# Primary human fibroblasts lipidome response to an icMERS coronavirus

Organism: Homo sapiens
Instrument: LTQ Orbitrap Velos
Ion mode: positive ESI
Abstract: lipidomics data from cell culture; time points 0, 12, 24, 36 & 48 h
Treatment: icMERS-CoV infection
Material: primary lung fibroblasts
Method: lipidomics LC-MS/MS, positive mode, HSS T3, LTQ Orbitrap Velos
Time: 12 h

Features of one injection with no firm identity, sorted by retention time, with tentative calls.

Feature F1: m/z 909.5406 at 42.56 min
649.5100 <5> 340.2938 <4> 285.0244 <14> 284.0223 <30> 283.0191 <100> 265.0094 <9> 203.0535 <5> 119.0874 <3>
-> Tentative composition C47H81NaO13P+. The selected precursor is its M+2 isotope peak.

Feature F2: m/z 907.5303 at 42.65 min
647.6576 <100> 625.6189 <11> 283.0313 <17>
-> Ion formula C47H81NaO13P+; adduct and structure open. This scan alone may not settle the call. Some main peaks are unassigned, so the spectrum may be mixed.

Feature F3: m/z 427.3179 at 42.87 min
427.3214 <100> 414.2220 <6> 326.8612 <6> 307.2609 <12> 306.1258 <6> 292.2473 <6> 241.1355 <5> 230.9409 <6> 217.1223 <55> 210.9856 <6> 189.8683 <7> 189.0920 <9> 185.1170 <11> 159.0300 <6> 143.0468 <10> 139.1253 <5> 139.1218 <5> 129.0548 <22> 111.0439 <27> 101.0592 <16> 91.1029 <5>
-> By mass alone: 129.0548 C6H9O3+, 111.0439 C6H7O2+.
